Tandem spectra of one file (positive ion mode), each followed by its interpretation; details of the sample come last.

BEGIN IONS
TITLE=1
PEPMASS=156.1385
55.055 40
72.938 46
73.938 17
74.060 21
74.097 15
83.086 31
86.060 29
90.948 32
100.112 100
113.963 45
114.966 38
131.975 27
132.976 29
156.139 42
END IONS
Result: Ion formula C9H18NO+; adduct and structure open. May be an in-source fragment. Eluted at 2.7 min.

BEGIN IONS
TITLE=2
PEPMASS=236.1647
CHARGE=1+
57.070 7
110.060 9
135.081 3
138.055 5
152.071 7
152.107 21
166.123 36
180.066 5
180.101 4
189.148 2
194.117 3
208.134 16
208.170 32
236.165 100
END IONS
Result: Likely formula C14H21NO2 ([M+H]+, ion C14H22NO2+). Eluted at 4.7 min.
Peaks: 236.165 precursor; 208.170 C13H22NO+; 208.134 C12H18NO2+; 180.101 C10H14NO2+; 166.123 C10H16NO+; 152.107 C9H14NO+; 152.071 C8H10NO2+; 138.055 C7H8NO2+; 135.081 C9H11O+; 110.060 C6H8NO+; 57.070 C4H9+

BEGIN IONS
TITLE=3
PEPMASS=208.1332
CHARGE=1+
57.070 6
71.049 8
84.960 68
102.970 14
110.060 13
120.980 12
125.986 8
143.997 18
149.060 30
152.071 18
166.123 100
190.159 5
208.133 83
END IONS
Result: Best ion formula, uncertain: C12H18NO2+. Eluted at 4.8 min.
Peaks: 208.133 precursor; 166.123 C10H16NO+; 152.071 C8H10NO2+; 149.060 C9H9O2+; 110.060 C6H8NO+; 71.049 C4H7O+; 57.070 C4H9+

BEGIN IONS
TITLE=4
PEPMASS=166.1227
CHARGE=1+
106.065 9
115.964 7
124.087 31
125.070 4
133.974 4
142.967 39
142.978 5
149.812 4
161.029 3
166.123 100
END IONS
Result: Best ion formula, uncertain: C10H16NO+. Eluted at 4.8 min.

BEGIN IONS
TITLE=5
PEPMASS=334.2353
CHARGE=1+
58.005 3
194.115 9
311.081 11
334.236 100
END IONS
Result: Ion formula C18H33NNaO3+; adduct and structure open. Class: Carboxylic acids and derivatives. This ion alone may not settle the call. Eluted at 5.2 min.
Peaks: 334.236 precursor; 194.115 C9H17NNaO2+

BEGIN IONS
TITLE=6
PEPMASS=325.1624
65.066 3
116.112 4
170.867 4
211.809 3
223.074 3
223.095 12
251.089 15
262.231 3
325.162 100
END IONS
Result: Best ion formula, uncertain: C15H26NaO6+. Eluted at 5.2 min.
Peaks: 325.162 precursor; 251.089 C11H16NaO5+; 223.095 C10H16NaO4+

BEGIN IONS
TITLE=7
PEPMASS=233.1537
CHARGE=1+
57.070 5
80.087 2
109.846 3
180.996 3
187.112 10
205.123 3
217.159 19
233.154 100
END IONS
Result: Ion formula C15H21O2+; adduct and structure open. Eluted at 5.4 min.

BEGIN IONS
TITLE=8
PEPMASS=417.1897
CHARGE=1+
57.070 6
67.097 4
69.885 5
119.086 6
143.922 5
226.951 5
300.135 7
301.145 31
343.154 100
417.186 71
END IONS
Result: Fragments with one fitting formula: 119.086 C9H11+, 57.070 C4H9+. Eluted at 6.1 min.

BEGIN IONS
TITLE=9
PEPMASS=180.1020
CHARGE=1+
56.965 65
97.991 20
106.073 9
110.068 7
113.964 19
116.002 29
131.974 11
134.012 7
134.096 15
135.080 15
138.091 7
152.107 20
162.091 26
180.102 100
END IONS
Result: Best ion formula, uncertain: C10H14NO2+. Eluted at 6.4 min.

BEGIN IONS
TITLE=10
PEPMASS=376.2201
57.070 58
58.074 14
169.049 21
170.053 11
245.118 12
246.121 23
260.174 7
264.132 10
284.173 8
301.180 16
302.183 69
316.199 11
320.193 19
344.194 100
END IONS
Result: Losses from the precursor: CH4O to 344.194, C2H4O2 to 316.199. Fragments with one fitting formula: 57.070 C4H9+. Eluted at 6.8 min.

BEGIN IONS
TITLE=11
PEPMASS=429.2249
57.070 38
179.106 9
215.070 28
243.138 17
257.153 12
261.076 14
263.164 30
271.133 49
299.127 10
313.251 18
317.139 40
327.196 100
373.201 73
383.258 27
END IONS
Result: Formula candidates: C23H34NaO6+ 0.20. Fragments with one fitting formula: 57.070 C4H9+. Eluted at 6.9 min.

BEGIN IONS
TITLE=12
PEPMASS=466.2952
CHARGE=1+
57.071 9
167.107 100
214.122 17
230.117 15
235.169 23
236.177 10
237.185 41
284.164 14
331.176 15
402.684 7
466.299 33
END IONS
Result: Formula candidates: C29H40NO4+ 0.87. If right, neutral C29H39NO4, [M+H]+. Assuming C29H40NO4+: peaks explained: 284.164 C18H22NO2+, 237.185 C15H25O2+, 235.169 C15H23O2+, 230.117 C14H16NO2+, 214.122 C14H16NO+, 167.107 C10H15O2+, 57.071 C4H9+. Eluted at 7.0 min.

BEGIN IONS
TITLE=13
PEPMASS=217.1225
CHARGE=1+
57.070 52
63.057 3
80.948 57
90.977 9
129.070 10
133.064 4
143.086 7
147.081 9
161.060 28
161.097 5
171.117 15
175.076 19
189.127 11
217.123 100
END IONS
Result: Ion formula C14H17O2+; adduct and structure open. Eluted at 7.5 min.
Peaks: 217.123 precursor; 189.127 C13H17O+; 175.076 C11H11O2+; 171.117 C13H15+; 161.097 C11H13O+; 161.060 C10H9O2+; 143.086 C11H11+; 133.064 C9H9O+; 129.070 C10H9+; 57.070 C4H9+

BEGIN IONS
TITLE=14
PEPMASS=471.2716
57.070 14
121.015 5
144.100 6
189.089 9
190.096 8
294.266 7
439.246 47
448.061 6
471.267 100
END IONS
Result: Losses from the precursor: CH4O to 439.246. Fragments with one fitting formula: 57.070 C4H9+. Eluted at 7.7 min.

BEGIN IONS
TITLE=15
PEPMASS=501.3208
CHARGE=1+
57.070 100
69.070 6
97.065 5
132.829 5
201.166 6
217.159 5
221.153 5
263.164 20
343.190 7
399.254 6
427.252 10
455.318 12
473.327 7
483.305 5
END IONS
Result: Likely formula C30H44O6 ([M+H]+, ion C30H45O6+). Eluted at 7.9 min.
Peaks: 473.327 C29H45O5+; 399.254 C25H35O4+; 343.190 C21H27O4+; 263.164 C16H23O3+; 221.153 C14H21O2+; 217.159 C15H21O+; 97.065 C6H9O+; 69.070 C5H9+; 57.070 C4H9+

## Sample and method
Source given for the study: environmental samples
MS platform: Q Exactive
Study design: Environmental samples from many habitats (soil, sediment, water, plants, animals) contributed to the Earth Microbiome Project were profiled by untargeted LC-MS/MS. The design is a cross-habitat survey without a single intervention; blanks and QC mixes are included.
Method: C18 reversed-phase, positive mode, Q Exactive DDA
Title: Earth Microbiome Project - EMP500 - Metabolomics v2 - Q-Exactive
Tags: Earth Microbiome Project, Sequencing, Soil, Sediment, Animal, Water
Accession: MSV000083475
